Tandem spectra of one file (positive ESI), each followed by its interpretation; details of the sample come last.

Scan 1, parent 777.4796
86.0966 Th / 0.150 C5H12N+
120.0809 Th / 1.000 C8H10N+
140.0682 Th / 0.175
188.1435 Th / 0.562 C13H18N+
234.1488 Th / 0.073 C14H20NO2+
256.2273 Th / 0.110 C15H30NO2+
319.2019 Th / 0.267 C18H27N2O3+
386.2699 Th / 0.074 C24H36NO3+
387.2643 Th / 0.124 C23H35N2O3+
403.2959 Th / 0.183 C24H39N2O3+
415.2591 Th / 0.129 C24H35N2O4+
499.3545 Th / 0.086 C30H47N2O4+
656.5305 Th / 0.227
749.4844 Th / 0.324 C43H65N4O7+ loss of CO
C44H65N4O8+; most likely C44H64N4O8 as [M+H]+. No structure assigned. Likely class: Peptidomimetics. Retention 10.4 min.

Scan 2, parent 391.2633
93.0699 Th / 0.289 C7H9+
95.0492 Th / 0.191 C6H7O+
95.0855 Th / 0.220 C7H11+
105.0699 Th / 0.249 C8H9+
119.0855 Th / 0.351 C9H11+
121.0648 Th / 0.186 C8H9O+
133.0648 Th / 1.000 C9H9O+
133.1011 Th / 0.184 C10H13+
145.1012 Th / 0.240 C11H13+
147.1169 Th / 0.197 C11H15+
157.1013 Th / 0.280 C12H13+
159.1170 Th / 0.206 C12H15+
161.0961 Th / 0.217 C11H13O+
203.1431 Th / 0.398 C14H19O+
Best ion formula, uncertain: C27H35O2+. Retention 10.2 min.
Chance of each structure for C27H34O2 [M+H]+: CC(C=CC=O)=CC=CC=C(C)C=CC=C(C)C=CC1=C(C)C(=O)CCC1(C)C (in silico) 21%; none of these 79%

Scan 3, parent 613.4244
81.0700 Th / 0.385 C6H9+
93.0701 Th / 0.469 C7H9+
95.0856 Th / 0.456 C7H11+
105.0700 Th / 0.422 C8H9+
107.0856 Th / 0.566 C8H11+
119.0856 Th / 1.000 C9H11+
121.1014 Th / 0.455 C9H13+
133.1013 Th / 0.641 C10H13+
135.1169 Th / 0.407 C10H15+
145.1013 Th / 0.885 C11H13+
157.1013 Th / 0.450 C12H13+
159.1171 Th / 0.598 C12H15+
173.1326 Th / 0.453 C13H17+
175.1484 Th / 0.466 C13H19+
Best ion formula, uncertain: C41H57O4+. Retention 10.8 min.

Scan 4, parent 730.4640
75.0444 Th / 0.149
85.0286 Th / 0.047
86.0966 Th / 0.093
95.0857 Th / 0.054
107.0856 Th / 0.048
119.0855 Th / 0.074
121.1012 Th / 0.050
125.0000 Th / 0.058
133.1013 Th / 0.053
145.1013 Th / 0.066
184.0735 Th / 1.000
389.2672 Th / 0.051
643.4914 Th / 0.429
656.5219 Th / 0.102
Candidate ion formulas, none certain: C36H70NNaO10P+ (score 0.40, explains 95%). Small ions: 145.1013 C11H13+, 133.1013 C10H13+, 121.1012 C9H13+, 119.0855 C9H11+, 95.0857 C7H11+, 86.0966 C5H12N+, 75.0444 C3H7O2+. Retention 10.5 min.

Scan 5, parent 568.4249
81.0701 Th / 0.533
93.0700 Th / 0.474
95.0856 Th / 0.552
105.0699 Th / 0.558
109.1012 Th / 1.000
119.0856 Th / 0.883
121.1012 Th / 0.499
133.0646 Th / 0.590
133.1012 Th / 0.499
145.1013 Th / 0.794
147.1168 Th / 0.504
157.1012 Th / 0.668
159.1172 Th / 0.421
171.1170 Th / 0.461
Best ion formula, uncertain: C40H55O2+. The selected precursor is its M+1 isotope peak. Retention 11.0 min.

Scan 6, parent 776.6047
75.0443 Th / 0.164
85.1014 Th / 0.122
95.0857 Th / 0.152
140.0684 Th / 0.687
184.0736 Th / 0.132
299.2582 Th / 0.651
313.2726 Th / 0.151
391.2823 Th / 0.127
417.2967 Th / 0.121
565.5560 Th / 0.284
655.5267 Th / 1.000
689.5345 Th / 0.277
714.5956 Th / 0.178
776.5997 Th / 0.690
Small ions: 95.0857 C7H11+, 85.1014 C6H13+, 75.0443 C3H7O2+. Retention 10.5 min.

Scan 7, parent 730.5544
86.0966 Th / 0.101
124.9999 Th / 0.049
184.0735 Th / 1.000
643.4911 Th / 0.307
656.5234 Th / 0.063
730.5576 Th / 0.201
Candidate ion formulas, none certain: C44H77NO5P+ (score 0.25, explains 96%). Small ions: 86.0966 C5H12N+. Retention 10.3 min.

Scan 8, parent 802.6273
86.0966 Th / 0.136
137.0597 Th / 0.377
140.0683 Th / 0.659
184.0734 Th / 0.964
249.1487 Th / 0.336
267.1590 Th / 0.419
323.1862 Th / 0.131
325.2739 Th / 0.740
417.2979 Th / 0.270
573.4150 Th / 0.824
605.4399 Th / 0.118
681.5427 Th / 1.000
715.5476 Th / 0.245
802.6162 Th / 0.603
Small ions: 86.0966 C5H12N+. Retention 10.4 min.

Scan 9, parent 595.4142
93.0699 Th / 0.265 C7H9+
95.0856 Th / 0.268 C7H11+
105.0699 Th / 0.272 C8H9+
107.0856 Th / 0.267 C8H11+
119.0856 Th / 0.596 C9H11+
121.1013 Th / 0.243 C9H13+
133.0649 Th / 1.000 C9H9O+
133.1012 Th / 0.286 C10H13+
145.1013 Th / 0.453 C11H13+
157.1014 Th / 0.458 C12H13+
171.1171 Th / 0.288 C13H15+
197.1325 Th / 0.246 C15H17+
203.1433 Th / 0.488 C14H19O+
209.1325 Th / 0.351 C16H17+
Best ion formula, uncertain: C41H55O3+. Retention 11.0 min.

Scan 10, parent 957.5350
207.8113 Th / 0.067
427.8433 Th / 0.069
502.1969 Th / 0.094
544.2076 Th / 0.079
545.2146 Th / 0.725
563.2247 Th / 0.169
599.2515 Th / 0.180
605.2363 Th / 0.097 C33H34N4NaO6+
618.2596 Th / 0.102
647.2504 Th / 0.070
649.2279 Th / 0.358
681.2523 Th / 0.556 C35H38N4NaO9+
867.0434 Th / 0.090
957.5350 Th / 1.000 C55H74N4NaO9+ precursor
Best ion formula, uncertain: C55H74N4NaO9+. This ion alone may not settle the call. Retention 11.3 min.

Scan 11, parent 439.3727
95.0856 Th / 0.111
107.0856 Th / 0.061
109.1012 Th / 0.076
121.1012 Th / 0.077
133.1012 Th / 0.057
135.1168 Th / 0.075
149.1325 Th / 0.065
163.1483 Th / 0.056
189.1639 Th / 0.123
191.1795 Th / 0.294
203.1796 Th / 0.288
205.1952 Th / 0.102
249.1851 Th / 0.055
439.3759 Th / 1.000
Small ions: 163.1483 C12H19+, 149.1325 C11H17+, 135.1168 C10H15+, 133.1012 C10H13+, 121.1012 C9H13+, 109.1012 C8H13+, 107.0856 C8H11+, 95.0856 C7H11+. Retention 10.2 min.

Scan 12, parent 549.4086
81.0701 Th / 0.181 C6H9+
95.0856 Th / 0.333 C7H11+
97.0285 Th / 1.000
105.0698 Th / 0.163 C8H9+
107.0854 Th / 0.192 C8H11+
119.0856 Th / 0.217 C9H11+
121.1012 Th / 0.243 C9H13+
123.1169 Th / 0.149 C9H15+
133.0648 Th / 0.153 C9H9O+
133.1015 Th / 0.186 C10H13+
139.0392 Th / 0.397
157.1012 Th / 0.176 C12H13+
171.1168 Th / 0.158 C13H15+
194.9996 Th / 0.418
Best ion formula, uncertain: C40H53O+. Retention 11.0 min.

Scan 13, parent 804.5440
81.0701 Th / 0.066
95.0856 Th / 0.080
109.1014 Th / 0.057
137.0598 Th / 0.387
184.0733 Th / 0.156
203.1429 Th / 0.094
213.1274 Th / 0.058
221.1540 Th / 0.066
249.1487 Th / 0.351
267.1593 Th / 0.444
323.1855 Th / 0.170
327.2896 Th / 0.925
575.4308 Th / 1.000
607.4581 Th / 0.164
Small ions: 109.1014 C8H13+, 95.0856 C7H11+, 81.0701 C6H9+. Retention 10.6 min.

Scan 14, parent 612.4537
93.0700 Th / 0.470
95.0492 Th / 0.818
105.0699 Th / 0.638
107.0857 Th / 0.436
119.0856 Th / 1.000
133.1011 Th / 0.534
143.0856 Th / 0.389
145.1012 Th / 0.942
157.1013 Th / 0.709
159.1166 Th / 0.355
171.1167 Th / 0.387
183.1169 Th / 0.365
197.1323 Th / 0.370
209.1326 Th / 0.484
Small ions: 171.1167 C13H15+, 159.1166 C12H15+, 157.1013 C12H13+, 145.1012 C11H13+, 143.0856 C11H11+, 133.1011 C10H13+, 119.0856 C9H11+, 107.0857 C8H11+, 105.0699 C8H9+, 95.0492 C6H7O+, 93.0700 C7H9+. Retention 11.0 min.

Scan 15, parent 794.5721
81.0701 Th / 0.290 C6H9+
93.0699 Th / 0.176 C7H9+
95.0855 Th / 0.245 C7H11+
107.0856 Th / 0.138 C8H11+
109.1012 Th / 0.181 C8H13+
121.1012 Th / 0.166 C9H13+
135.1168 Th / 0.112 C10H15+
163.1482 Th / 0.111 C12H19+
243.2107 Th / 0.162 C18H27+
261.2213 Th / 0.134 C18H29O+
335.2582 Th / 0.313 C21H35O3+
337.2738 Th / 1.000 C21H37O3+
597.4885 Th / 0.126
615.4985 Th / 0.098 C39H67O5+
Best ion formula, uncertain: C45H81NO8P+. Retention 11.2 min.

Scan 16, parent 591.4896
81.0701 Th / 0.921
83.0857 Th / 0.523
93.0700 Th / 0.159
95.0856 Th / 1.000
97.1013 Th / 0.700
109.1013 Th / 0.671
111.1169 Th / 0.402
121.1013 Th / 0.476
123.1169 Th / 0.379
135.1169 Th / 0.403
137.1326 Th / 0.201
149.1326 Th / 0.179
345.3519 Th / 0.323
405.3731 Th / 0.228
Small ions: 149.1326 C11H17+, 137.1326 C10H17+, 135.1169 C10H15+, 123.1169 C9H15+, 121.1013 C9H13+, 111.1169 C8H15+, 109.1013 C8H13+, 97.1013 C7H13+, 95.0856 C7H11+, 93.0700 C7H9+, 83.0857 C6H11+, 81.0701 C6H9+. Retention 10.3 min.

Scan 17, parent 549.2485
97.0285 Th / 1.000 C5H5O2+
139.0388 Th / 0.072 C7H7O3+
194.9998 Th / 0.091
218.9996 Th / 0.071
279.0213 Th / 0.062
461.1965 Th / 0.053 C29H25N4O2+ loss of C4H8O2
476.2209 Th / 0.200
477.2666 Th / 0.106 C31H33N4O+ loss of C2O3
503.2443 Th / 0.247 C32H31N4O2+ loss of CH2O2
521.2544 Th / 0.215 C32H33N4O3+ loss of CO
549.2487 Th / 0.817 C33H33N4O4+ precursor
Best ion formula, uncertain: C33H33N4O4+. A better scan would help confirm this. Retention 10.5 min.
Chance of each structure for C33H32N4O4 [M+H]+: C=Cc1c(C)c2cc3nc4c5c6nc(cc7[nH]c(cc1[nH]2)c(C)c7CC)C(C)=C6C(=O)OC5(O)C(=O)CCC4C3C 13%; C=Cc1c(C)c2cc3nc(c4c5[nH]c(cc6nc(cc1[nH]2)C(C)=C6CC)c(C)c5C(=O)OC4=O)C(CCC=O)C3C (in silico) 5%; none of these 82%

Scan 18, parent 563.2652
97.0283 Th / 0.054 C5H5O2+
420.2303 Th / 0.035
421.2394 Th / 0.069
475.2066 Th / 0.046
476.2217 Th / 0.040 C32H30NO3+ loss of C2H5N3O
479.2469 Th / 0.034
488.2223 Th / 0.039 C33H30NO3+ loss of CH5N3O
489.2267 Th / 0.035 C31H29N4O2+ loss of C3H6O2
492.2171 Th / 0.027 C32H30NO4+ loss of C2H5N3
503.2444 Th / 0.514 C32H31N4O2+ loss of C2H4O2
504.2518 Th / 0.188
532.2474 Th / 0.081 C33H32N4O3+•
535.2702 Th / 0.624 C33H35N4O3+ loss of CO
563.2643 Th / 1.000 C34H35N4O4+ precursor
Best ion formula, uncertain: C34H35N4O4+. Likely class: Tetrapyrroles and derivatives. Retention 10.8 min.
Chance of each structure for C34H34N4O4 [M+H]+: C=CC1=C(C)c2cc3[nH]c(cc4nc(cc5[nH]c(cc1n2)c(C)c5CCC(=O)O)C(CCOC=O)=C4C)c(C)c3C=C 10%; none of these 90%

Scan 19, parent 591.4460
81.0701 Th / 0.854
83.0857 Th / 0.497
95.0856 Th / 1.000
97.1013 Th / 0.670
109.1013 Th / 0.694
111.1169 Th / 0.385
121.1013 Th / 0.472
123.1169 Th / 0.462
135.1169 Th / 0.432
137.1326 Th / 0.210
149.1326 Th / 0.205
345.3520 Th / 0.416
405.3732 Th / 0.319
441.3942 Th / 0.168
Small ions: 149.1326 C11H17+, 137.1326 C10H17+, 135.1169 C10H15+, 123.1169 C9H15+, 121.1013 C9H13+, 111.1169 C8H15+, 109.1013 C8H13+, 97.1013 C7H13+, 95.0856 C7H11+, 83.0857 C6H11+, 81.0701 C6H9+. Retention 10.3 min.

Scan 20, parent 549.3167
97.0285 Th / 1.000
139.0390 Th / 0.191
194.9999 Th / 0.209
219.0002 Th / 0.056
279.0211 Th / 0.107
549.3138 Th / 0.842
Small ions: 139.0390 C7H7O3+, 97.0285 C5H5O2+. Retention 10.5 min.

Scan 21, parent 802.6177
140.0683 Th / 0.667 C5H11NNaO2+
377.3052 Th / 0.080 C24H41O3+
417.2982 Th / 0.284 C24H42NaO4+
524.2048 Th / 0.056
681.5416 Th / 1.000 C42H74NaO5+
685.5397 Th / 0.067
699.5624 Th / 0.042
715.5635 Th / 0.278
740.6149 Th / 0.100 C45H83NNaO5+ loss of CH2O3
802.6213 Th / 0.672 C46H85NNaO8+ precursor
Best ion formula, uncertain: C46H85NNaO8+. This ion alone may not settle the call. Retention 11.3 min.

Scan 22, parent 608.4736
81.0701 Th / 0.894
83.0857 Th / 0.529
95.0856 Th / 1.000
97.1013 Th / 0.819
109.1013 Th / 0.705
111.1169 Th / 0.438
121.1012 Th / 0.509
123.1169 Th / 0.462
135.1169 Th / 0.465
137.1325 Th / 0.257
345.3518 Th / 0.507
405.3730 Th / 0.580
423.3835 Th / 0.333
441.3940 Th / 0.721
Small ions: 137.1325 C10H17+, 135.1169 C10H15+, 123.1169 C9H15+, 121.1012 C9H13+, 111.1169 C8H15+, 109.1013 C8H13+, 97.1013 C7H13+, 95.0856 C7H11+, 83.0857 C6H11+, 81.0701 C6H9+. Retention 10.3 min.

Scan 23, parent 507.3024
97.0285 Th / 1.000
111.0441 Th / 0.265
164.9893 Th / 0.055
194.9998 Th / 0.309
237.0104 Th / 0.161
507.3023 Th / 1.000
Small ions: 111.0441 C6H7O2+, 97.0285 C5H5O2+. Retention 10.4 min.

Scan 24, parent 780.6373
100.0758 Th / 0.036 C5H10NO+
118.0863 Th / 0.234 C5H12NO2+
184.0735 Th / 0.131 C9H12O4+•
216.1234 Th / 0.030 C10H18NO4+
252.1444 Th / 0.744 C10H22NO6+
436.3785 Th / 0.037 C27H50NO3+
454.3892 Th / 0.073 C27H52NO4+
498.3792 Th / 0.309 C28H52NO6+
516.3896 Th / 0.515 C28H54NO7+
780.6358 Th / 1.000 C46H86NO8+ precursor
Best ion formula, uncertain: C46H86NO8+. Retention 10.5 min.

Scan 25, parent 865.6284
86.0966 Th / 0.385 C5H12N+
104.1071 Th / 1.000 C5H14NO+
109.0285 Th / 0.046 C6H5O2+
124.9999 Th / 0.295 C2H6O4P+
127.0389 Th / 0.056 C6H7O3+
184.0735 Th / 0.829 C5H15NO4P+
226.0842 Th / 0.042 C7H17NO5P+
264.2688 Th / 0.334 C18H34N+
310.1052 Th / 0.242 C11H21NO7P+
328.1158 Th / 0.708 C11H23NO8P+
788.5449 Th / 0.064 C42H79NO10P+ loss of C3H11NO
847.6175 Th / 0.229 C45H88N2O10P+ loss of H2O
865.6295 Th / 0.415 C45H90N2O11P+ precursor
Best ion formula, uncertain: C45H90N2O11P+. Retention 10.2 min.

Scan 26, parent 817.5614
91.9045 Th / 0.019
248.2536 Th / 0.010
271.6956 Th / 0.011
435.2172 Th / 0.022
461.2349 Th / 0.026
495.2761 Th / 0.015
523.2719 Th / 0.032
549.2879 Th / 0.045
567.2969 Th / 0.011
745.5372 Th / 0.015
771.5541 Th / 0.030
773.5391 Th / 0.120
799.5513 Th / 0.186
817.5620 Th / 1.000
Losses from the precursor: H2O to 799.5513, CH2O2 to 771.5541. Retention 10.7 min.

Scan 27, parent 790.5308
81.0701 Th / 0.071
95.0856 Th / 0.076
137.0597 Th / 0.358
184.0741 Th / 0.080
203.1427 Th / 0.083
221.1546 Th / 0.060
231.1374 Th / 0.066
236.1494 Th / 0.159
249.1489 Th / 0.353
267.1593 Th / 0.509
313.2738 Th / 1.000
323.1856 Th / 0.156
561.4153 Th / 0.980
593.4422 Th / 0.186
Small ions: 95.0856 C7H11+, 81.0701 C6H9+. Retention 10.5 min.

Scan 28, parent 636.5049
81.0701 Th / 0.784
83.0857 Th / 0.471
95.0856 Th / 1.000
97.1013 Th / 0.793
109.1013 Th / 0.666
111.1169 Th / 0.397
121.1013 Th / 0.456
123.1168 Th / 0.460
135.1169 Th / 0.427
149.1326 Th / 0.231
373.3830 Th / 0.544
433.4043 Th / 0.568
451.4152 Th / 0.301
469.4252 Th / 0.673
Small ions: 149.1326 C11H17+, 135.1169 C10H15+, 123.1168 C9H15+, 121.1013 C9H13+, 111.1169 C8H15+, 109.1013 C8H13+, 97.1013 C7H13+, 95.0856 C7H11+, 83.0857 C6H11+, 81.0701 C6H9+. Retention 10.7 min.

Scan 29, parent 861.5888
449.1964 Th / 0.161 C28H25N4O2+
463.2127 Th / 0.275 C29H27N4O2+
475.2130 Th / 0.165 C30H27N4O2+
479.2463 Th / 0.074
517.2238 Th / 0.115 C34H31NO4+•
519.2394 Th / 0.069 C32H31N4O3+
535.2339 Th / 0.366 C32H31N4O4+
536.2419 Th / 0.149
551.2649 Th / 0.142 C33H35N4O4+
567.2620 Th / 0.094 C33H35N4O5+
582.2841 Th / 0.353 C34H38N4O5+•
583.2921 Th / 0.786 C34H39N4O5+
829.5618 Th / 0.059 C53H73N4O4+ loss of CH4O
861.5896 Th / 1.000 C54H77N4O5+ precursor
Best ion formula, uncertain: C54H77N4O5+. Retention 10.8 min.
Chance of each structure for C54H76N4O5 [M+H]+: CCc1c(C)c2[nH]c1=Cc1[nH]c3c(c1C)C(=O)C(C(=O)OC)C3=C1NC(=Cc3[nH]c(c(C)c3C)C=2)C(C)C1CCC(=O)OCC=C(C)CCCC(C)CCCC(C)CCCC(C)C 4%; CCC1c2cc3cc4c([nH]3)c(c3nc(cc5[nH]c(cc(n2)C1C)c(C(C)=O)c5C)C(C)C3CCC(=O)OCC=C(C)CCCC(C)CCCC(C)CCCC(C)C)C(C(=O)OC)C4 3%; C=Cc1c2[nH]c(c1C)C=C1NC(C3=c4[nH]c(c(C)c4=C(O)C3C(=O)OC)C=c3[nH]c(c(C)c3CC)=C2)C(CCC(=O)OCC=C(C)CCCC(C)CCCC(C)CCCCC)C1C 3%; none of these 90%

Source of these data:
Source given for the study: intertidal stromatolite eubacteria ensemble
Mass spectrometer: Q Exactive
Preparation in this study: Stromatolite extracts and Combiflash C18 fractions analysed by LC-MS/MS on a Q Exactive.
Sample metadata: flag: 10; material: stromatolite; setting: intertidal pool
Title: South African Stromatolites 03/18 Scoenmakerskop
